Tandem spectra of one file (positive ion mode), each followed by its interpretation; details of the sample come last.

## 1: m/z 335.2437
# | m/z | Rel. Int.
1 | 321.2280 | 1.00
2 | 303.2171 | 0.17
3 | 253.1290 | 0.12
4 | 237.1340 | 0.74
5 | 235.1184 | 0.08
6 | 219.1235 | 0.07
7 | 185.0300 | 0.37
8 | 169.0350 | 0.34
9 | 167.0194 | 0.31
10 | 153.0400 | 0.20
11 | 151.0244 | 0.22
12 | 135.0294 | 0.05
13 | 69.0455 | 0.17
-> Losses from the precursor: CH4O to 303.2171. Low-mass fragments fit 69.0455 C3H5N2+. Formula: undetermined. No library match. Retention time: 909 s.

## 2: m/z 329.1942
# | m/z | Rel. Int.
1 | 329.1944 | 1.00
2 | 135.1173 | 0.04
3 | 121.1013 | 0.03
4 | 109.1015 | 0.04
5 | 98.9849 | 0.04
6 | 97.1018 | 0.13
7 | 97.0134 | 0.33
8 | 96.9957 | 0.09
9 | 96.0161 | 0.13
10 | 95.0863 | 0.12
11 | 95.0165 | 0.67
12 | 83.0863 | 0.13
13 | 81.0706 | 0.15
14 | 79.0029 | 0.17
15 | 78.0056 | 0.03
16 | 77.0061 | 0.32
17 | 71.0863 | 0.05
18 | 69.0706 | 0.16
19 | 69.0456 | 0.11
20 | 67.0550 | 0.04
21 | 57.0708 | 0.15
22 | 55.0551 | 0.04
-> Low-mass fragments fit 135.1173 C10H15+, 121.1013 C9H13+, 109.1015 C8H13+, 97.1018 C7H13+, 95.0863 C7H11+, 83.0863 C6H11+, 81.0706 C6H9+, 71.0863 C5H11+, 69.0706 C5H9+, 69.0456 C3H5N2+, 67.0550 C5H7+, 57.0708 C4H9+, 55.0551 C4H7+. Formula: undetermined. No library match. Retention time: 910 s.

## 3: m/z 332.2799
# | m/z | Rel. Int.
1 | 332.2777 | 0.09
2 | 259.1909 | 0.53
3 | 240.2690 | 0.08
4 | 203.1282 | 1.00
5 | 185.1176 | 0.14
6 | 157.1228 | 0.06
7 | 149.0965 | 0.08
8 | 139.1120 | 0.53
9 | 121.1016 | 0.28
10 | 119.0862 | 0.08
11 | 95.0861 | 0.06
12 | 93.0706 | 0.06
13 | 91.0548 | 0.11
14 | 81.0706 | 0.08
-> Tentatively Dibutyl sebacate, CCCCOC(=O)CCCCCCCCC(=O)OCCCC (C18H34O4, [M+NH4]+). Class: Fatty Acyls. Retention time: 910 s.
Possible structures for C18H34O4 [M+NH4]+ (probability): Dibutyl sebacate, CCCCOC(=O)CCCCCCCCC(=O)OCCCC: 50% | 1-O-butyl 10-O-(2-methylpropyl) decanedioate, CCCCOC(=O)CCCCCCCCC(=O)OCC(C)C: 3% | something else: 47%
Peaks: 81.0706 C6H9+ | 91.0548 C7H7+ | 93.0706 C7H9+ | 95.0861 C7H11+ | 119.0862 C9H11+ | 121.1016 C9H13+ | 139.1120 C9H15O+ | 149.0965 C10H13O+ | 157.1228 C9H17O2+ | 203.1282 C10H19O4+ | 240.2690 C16H34N+ | 259.1909 C14H27O4+ | 332.2777 C18H38NO4+ precursor

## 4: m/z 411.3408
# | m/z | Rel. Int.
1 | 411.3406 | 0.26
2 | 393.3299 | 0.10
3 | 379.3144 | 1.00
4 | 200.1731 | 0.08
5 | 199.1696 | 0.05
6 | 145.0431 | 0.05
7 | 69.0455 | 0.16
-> Losses from the precursor: CH4O to 379.3144. Low-mass fragments fit 69.0455 C3H5N2+. Ranked ion formulas (unconfirmed): C24H47N2OS+, score 0.35. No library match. Retention time: 910 s.

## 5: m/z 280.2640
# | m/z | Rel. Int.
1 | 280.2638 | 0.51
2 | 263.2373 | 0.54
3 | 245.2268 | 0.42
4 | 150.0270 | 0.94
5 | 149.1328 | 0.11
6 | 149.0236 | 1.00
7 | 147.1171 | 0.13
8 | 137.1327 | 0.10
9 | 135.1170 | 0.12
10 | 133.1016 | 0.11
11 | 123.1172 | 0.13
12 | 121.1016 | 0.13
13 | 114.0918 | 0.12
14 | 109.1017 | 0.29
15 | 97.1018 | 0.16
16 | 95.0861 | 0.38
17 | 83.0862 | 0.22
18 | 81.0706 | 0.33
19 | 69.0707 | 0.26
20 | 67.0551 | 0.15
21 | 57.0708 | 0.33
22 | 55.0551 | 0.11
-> Composition C18H34NO+; not identified further. Retention time: 912 s.
Peaks: 55.0551 C4H7+ | 57.0708 C4H9+ | 67.0551 C5H7+ | 69.0707 C5H9+ | 81.0706 C6H9+ | 83.0862 C6H11+ | 95.0861 C7H11+ | 97.1018 C7H13+ | 109.1017 C8H13+ | 114.0918 C6H12NO+ | 121.1016 C9H13+ | 123.1172 C9H15+ | 133.1016 C10H13+ | 135.1170 C10H15+ | 137.1327 C10H17+ | 147.1171 C11H15+ | 149.1328 C11H17+ | 245.2268 C18H29+ | 263.2373 C18H31O+ | 280.2638 C18H34NO+ precursor

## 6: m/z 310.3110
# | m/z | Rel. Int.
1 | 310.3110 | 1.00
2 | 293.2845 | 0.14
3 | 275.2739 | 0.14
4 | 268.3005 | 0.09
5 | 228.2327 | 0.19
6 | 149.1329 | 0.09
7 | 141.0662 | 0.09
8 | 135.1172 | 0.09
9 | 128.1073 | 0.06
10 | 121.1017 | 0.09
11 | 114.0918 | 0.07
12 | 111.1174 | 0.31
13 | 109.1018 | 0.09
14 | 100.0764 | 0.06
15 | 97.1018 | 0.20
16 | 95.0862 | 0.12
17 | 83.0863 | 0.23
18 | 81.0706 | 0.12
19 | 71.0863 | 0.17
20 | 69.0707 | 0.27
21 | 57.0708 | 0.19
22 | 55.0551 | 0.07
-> Composition C20H40NO+; not identified further. Retention time: 912 s.
Peaks: 55.0551 C4H7+ | 57.0708 C4H9+ | 69.0707 C5H9+ | 71.0863 C5H11+ | 81.0706 C6H9+ | 83.0863 C6H11+ | 95.0862 C7H11+ | 97.1018 C7H13+ | 100.0764 C5H10NO+ | 109.1018 C8H13+ | 111.1174 C8H15+ | 114.0918 C6H12NO+ | 121.1017 C9H13+ | 128.1073 C7H14NO+ | 135.1172 C10H15+ | 149.1329 C11H17+ | 228.2327 C14H30NO+ | 268.3005 C18H38N+ | 275.2739 C20H35+ | 293.2845 C20H37O+ | 310.3110 C20H40NO+ precursor

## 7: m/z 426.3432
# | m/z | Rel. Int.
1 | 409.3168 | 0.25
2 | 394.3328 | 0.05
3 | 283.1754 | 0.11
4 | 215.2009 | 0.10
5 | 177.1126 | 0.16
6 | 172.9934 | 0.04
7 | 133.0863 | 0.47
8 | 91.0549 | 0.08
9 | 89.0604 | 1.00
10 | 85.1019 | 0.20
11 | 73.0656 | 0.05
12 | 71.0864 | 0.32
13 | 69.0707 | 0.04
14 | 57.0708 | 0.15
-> Tentatively CCCCCCCCCOCCOCCOCCOCCOCCOCCO or a related isomer (C21H44O7, [M+NH4]+). Class: Organooxygen compounds. Retention time: 913 s.
Possible structures for C21H44O7 [M+NH4]+ (probability): CCCCCCCCCOCCOCCOCCOCCOCCOCCO: 37% | CC(C)CCCCCCOCCOCCOCCOCCOCCOCCO (in silico): 4% | something else: 59%
Peaks: 57.0708 C4H9+ | 69.0707 C5H9+ | 71.0864 C5H11+ | 73.0656 C4H9O+ | 85.1019 C6H13+ | 89.0604 C4H9O2+ | 91.0549 C7H7+ | 133.0863 C6H13O3+ | 177.1126 C8H17O4+ | 215.2009 C13H27O2+ | 283.1754 C12H27O7+ | 409.3168 C21H45O7+

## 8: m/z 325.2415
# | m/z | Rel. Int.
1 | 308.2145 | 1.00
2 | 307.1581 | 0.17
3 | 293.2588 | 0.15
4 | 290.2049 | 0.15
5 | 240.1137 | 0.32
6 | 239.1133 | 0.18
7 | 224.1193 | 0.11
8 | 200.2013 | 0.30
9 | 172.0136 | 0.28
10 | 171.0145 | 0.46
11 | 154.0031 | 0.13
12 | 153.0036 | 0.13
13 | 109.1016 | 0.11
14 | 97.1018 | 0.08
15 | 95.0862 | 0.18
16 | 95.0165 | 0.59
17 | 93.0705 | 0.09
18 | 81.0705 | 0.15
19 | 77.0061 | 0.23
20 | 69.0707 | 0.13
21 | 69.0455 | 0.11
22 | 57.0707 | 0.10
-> Losses from the precursor: NH3 to 308.2145, H2O + NH3 to 290.2049. Low-mass fragments fit 109.1016 C8H13+, 97.1018 C7H13+, 95.0862 C7H11+, 93.0705 C7H9+, 81.0705 C6H9+, 69.0707 C5H9+, 69.0455 C3H5N2+, 57.0707 C4H9+. Formula: undetermined. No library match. Retention time: 913 s.

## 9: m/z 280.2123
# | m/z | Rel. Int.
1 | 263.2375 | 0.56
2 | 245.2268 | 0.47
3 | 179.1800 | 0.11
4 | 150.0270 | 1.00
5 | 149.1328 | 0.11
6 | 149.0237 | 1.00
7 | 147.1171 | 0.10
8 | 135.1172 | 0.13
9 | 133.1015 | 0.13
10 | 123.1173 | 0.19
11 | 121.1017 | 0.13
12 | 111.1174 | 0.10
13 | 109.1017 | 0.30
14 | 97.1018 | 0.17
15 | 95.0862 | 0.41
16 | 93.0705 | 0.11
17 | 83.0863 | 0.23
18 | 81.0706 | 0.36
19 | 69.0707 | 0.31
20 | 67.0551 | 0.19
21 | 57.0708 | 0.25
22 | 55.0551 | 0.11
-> Ion formula probably C13H30NO5+. The call may need more than this one scan. Retention time: 914 s.
Peaks: 55.0551 C4H7+ | 57.0708 C4H9+ | 67.0551 C5H7+ | 69.0707 C5H9+ | 81.0706 C6H9+ | 83.0863 C6H11+ | 93.0705 C7H9+ | 95.0862 C7H11+ | 97.1018 C7H13+ | 109.1017 C8H13+ | 111.1174 C8H15+ | 121.1017 C9H13+ | 123.1173 C9H15+ | 133.1015 C10H13+ | 135.1172 C10H15+ | 147.1171 C11H15+ | 149.1328 C11H17+

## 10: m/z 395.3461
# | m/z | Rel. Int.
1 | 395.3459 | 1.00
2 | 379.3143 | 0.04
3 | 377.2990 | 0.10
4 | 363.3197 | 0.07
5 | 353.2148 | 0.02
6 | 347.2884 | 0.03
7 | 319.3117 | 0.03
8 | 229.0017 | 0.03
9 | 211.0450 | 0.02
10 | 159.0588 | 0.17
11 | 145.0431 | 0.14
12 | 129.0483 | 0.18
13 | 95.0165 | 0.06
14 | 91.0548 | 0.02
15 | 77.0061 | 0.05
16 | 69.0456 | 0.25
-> Losses from the precursor: CH4O to 363.3197. Low-mass fragments fit 91.0548 C7H7+, 69.0456 C3H5N2+. Formula: undetermined. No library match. Retention time: 914 s.

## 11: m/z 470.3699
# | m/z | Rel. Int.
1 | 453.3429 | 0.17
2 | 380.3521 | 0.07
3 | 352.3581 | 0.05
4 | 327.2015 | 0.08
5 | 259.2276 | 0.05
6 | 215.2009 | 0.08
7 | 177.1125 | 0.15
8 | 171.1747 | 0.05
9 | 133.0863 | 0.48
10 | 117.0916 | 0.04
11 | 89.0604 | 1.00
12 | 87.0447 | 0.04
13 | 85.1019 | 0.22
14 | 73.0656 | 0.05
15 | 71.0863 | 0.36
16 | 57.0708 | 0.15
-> Tentatively CCCCCCCCCOCCOCCOCCOCCOCCOCCOCCO or a related isomer (C23H48O8, [M+NH4]+). Class: Organooxygen compounds. Retention time: 915 s.
Possible structures for C23H48O8 [M+NH4]+ (probability): CCCCCCCCCOCCOCCOCCOCCOCCOCCOCCO: 41% | CCC(C)CCCCCOCCOCCOCCOCCOCCOCCOCCO (in silico): 3% | CC(C)CCCCCCOCCOCCOCCOCCOCCOCCOCCO (in silico): 3% | something else: 53%
Peaks: 57.0708 C4H9+ | 71.0863 C5H11+ | 73.0656 C4H9O+ | 85.1019 C6H13+ | 87.0447 C4H7O2+ | 89.0604 C4H9O2+ | 117.0916 C6H13O2+ | 133.0863 C6H13O3+ | 171.1747 C11H23O+ | 177.1125 C8H17O4+ | 215.2009 C13H27O2+ | 327.2015 C14H31O8+ | 453.3429 C23H49O8+

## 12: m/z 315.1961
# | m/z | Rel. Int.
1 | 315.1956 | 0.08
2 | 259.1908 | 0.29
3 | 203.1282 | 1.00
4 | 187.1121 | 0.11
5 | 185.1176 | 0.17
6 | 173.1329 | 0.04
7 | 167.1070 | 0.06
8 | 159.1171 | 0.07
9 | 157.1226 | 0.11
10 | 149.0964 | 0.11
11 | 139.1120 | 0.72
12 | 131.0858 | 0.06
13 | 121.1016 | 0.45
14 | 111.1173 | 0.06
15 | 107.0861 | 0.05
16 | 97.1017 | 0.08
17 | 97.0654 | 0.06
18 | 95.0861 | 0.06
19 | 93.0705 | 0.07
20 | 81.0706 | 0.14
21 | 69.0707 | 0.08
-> Composition C20H27O3+; not identified further. Retention time: 915 s.
Peaks: 69.0707 C5H9+ | 81.0706 C6H9+ | 93.0705 C7H9+ | 95.0861 C7H11+ | 97.0654 C6H9O+ | 97.1017 C7H13+ | 107.0861 C8H11+ | 111.1173 C8H15+ | 121.1016 C9H13+ | 131.0858 C10H11+ | 139.1120 C9H15O+ | 149.0964 C10H13O+ | 157.1226 C9H17O2+ | 159.1171 C12H15+ | 167.1070 C10H15O2+ | 173.1329 C13H17+ | 185.1176 C10H17O3+ | 187.1121 C13H15O+ | 315.1956 C20H27O3+ precursor

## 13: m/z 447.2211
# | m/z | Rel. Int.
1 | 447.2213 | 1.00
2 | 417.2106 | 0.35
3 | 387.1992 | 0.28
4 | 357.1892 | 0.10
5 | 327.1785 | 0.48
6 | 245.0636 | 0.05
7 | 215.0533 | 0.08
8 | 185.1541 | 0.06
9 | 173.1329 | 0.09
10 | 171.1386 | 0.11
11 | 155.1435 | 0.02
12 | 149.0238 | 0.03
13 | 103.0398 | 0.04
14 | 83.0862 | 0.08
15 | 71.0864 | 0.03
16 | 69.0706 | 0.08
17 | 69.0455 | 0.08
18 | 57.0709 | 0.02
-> Losses from the precursor: CH2O to 417.2106. Low-mass fragments fit 173.1329 C13H17+, 171.1386 C10H19O2+, 103.0398 C4H7O3+, 83.0862 C6H11+, 71.0864 C5H11+, 69.0706 C5H9+, 69.0455 C3H5N2+. Ranked ion formulas (unconfirmed): C25H35O5S+, score 0.33; C19H36NaO10+, score 0.29. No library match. Retention time: 916 s.

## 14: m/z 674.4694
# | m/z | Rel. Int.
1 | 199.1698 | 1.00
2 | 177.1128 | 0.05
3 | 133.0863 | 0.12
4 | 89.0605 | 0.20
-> [M+NH4]+ of C32H64O13, probably CCCCCCCCCC(=O)OCCOCCOCCOCCOCCOCCOCCOCCOCCOCCOCCO. Class: Fatty Acyls. Retention time: 916 s.
Possible structures for C32H64O13 [M+NH4]+ (probability): CCCCCCCCCC(=O)OCCOCCOCCOCCOCCOCCOCCOCCOCCOCCOCCO: 74% | something else: 26%
Peaks: 89.0605 C4H9O2+ | 133.0863 C6H13O3+ | 177.1128 C8H17O4+ | 199.1698 C12H23O2+

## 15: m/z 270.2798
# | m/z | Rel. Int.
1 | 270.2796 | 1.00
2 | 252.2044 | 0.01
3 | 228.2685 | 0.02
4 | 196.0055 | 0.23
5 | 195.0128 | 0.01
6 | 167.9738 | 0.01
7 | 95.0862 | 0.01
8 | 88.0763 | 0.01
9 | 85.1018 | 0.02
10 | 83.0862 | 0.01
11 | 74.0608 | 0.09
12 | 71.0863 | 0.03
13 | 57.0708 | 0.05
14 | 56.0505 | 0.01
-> Likely formula C17H35NO ([M+H]+, ion C17H36NO+). Retention time: 916 s.

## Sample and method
Acquired on: Q Exactive
Run details: run type: blank
Study: Tiny Earth JGI strains Batch 1
